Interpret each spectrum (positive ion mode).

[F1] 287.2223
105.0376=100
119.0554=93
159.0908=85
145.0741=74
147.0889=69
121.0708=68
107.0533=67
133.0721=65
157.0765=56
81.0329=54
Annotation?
Small ions: 157.0765 C10H9N2+. Elutes at 321 s.

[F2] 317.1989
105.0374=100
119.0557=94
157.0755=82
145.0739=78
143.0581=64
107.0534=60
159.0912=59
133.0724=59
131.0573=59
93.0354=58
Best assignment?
Small ions: 157.0755 C10H9N2+. Elutes at 322 s.

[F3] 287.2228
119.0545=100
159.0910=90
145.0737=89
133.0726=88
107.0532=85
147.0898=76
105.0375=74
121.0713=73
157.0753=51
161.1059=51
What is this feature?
No confident match or formula. Elutes at 323 s.

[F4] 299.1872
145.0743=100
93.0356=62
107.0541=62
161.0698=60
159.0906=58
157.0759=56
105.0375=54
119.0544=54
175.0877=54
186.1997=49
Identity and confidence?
Small ions: 157.0759 C10H9N2+. Elutes at 323 s.

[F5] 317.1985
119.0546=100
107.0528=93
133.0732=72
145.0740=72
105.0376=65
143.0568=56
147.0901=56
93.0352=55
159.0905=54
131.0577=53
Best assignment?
Unknown. Elutes at 324 s.

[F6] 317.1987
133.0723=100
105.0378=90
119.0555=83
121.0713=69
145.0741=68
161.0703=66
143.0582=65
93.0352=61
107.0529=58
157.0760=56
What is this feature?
Small ions: 157.0760 C10H9N2+. Elutes at 326 s.

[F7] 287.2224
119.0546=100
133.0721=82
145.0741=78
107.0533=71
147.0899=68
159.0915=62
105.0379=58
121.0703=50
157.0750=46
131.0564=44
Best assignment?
No confident match or formula. Elutes at 326 s.

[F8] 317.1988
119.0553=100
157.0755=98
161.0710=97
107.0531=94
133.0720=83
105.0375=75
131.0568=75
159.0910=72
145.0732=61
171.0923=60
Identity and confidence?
Small ions: 171.0923 C11H11N2+, 157.0755 C10H9N2+. Elutes at 328 s.

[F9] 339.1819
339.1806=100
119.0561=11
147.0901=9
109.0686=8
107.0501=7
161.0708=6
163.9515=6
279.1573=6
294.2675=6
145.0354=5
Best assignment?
Best ion formula, uncertain: C18H27O6+. Possibly formed in the source. Elutes at 329 s.

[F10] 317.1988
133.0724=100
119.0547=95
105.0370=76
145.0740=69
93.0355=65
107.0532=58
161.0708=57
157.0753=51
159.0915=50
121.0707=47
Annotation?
No annotation. Elutes at 331 s.

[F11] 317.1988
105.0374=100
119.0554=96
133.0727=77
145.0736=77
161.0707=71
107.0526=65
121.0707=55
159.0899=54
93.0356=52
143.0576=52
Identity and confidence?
No annotation. Elutes at 333 s.

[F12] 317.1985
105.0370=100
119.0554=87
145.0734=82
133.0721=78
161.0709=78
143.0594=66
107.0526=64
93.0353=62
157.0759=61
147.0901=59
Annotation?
Small ions: 157.0759 C10H9N2+. Elutes at 340 s.

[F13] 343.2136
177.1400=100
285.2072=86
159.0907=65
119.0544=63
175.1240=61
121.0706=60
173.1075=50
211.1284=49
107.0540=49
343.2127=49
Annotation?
Small ions: 173.1075 C11H13N2+. Elutes at 342 s.

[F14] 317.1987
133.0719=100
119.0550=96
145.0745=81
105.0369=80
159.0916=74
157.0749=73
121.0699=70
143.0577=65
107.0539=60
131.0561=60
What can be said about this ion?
Unknown. Elutes at 346 s.

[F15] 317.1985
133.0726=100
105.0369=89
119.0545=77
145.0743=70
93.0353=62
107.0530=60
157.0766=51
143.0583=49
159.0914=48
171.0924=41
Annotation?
No annotation. Elutes at 348 s.

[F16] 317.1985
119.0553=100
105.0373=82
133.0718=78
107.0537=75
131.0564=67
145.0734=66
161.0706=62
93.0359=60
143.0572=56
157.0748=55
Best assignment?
Unassigned. Elutes at 349 s.

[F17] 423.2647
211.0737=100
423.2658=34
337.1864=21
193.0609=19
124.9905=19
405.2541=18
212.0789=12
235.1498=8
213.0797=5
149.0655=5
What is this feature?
Best ion formula, uncertain: C26H35N2O3+. A better scan would help confirm this. Elutes at 354 s.

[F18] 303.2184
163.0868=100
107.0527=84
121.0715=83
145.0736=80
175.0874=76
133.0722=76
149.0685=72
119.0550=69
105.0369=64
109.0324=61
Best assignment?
No confident match or formula. Elutes at 363 s.

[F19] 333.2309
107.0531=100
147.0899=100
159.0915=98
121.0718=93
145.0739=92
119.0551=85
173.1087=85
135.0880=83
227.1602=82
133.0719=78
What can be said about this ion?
Unassigned. Elutes at 364 s.

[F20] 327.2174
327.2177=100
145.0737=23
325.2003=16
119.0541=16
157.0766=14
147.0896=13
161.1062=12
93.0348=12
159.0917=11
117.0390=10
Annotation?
Small ions: 157.0766 C10H9N2+. Elutes at 365 s.

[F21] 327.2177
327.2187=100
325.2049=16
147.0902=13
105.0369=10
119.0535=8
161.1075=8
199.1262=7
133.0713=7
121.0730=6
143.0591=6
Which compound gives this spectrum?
Small ions: 161.1075 C10H13N2+. Elutes at 366 s.

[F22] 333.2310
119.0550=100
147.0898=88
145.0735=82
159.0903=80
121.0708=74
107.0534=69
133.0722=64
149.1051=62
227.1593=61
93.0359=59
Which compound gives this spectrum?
No confident match or formula. Elutes at 366 s.

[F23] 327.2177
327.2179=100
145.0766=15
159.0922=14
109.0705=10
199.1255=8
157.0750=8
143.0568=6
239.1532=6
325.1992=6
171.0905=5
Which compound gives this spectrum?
Small ions: 145.0766 C9H9N2+. Elutes at 369 s.

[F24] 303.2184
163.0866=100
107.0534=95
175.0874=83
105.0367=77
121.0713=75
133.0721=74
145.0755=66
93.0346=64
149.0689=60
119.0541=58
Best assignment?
Small ions: 145.0755 C9H9N2+. Elutes at 371 s.

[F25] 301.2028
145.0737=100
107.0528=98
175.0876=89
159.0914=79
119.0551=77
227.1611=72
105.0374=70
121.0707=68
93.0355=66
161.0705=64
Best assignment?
Small ions: 161.0705 C9H9N2O+. Elutes at 374 s.

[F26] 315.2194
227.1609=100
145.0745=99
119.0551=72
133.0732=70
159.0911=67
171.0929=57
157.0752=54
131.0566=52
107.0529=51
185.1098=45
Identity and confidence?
Unknown. Elutes at 376 s.

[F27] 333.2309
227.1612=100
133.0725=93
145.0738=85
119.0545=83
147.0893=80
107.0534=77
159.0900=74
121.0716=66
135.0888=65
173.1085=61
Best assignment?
No confident match or formula. Elutes at 377 s.

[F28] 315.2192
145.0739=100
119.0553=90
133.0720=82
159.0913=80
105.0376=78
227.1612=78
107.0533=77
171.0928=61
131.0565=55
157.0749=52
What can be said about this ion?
Not annotated. Elutes at 378 s.

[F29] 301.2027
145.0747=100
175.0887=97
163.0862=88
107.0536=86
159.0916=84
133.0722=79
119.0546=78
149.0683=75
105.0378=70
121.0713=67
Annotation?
Unassigned. Elutes at 378 s.

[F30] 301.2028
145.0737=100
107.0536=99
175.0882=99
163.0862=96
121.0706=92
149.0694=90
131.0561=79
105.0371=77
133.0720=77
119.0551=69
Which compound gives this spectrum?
Small ions: 163.0862 C9H11N2O+. Elutes at 379 s.

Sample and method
Source: Sarcophyton trocheliophorum
Acquired on: maXis
Preparation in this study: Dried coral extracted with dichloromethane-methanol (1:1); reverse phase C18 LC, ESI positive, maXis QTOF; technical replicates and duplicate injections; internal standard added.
Material: soft coral crude extract
Latitude and longitude as deposited: 7.08 N, 134.26 E
Extract: dichloromethane-methanol (1:1)
Setting: Turtle Cove
Method: C18 reverse phase, ESI positive, maXis
Data set: Sarcophyton coral samples from Palau
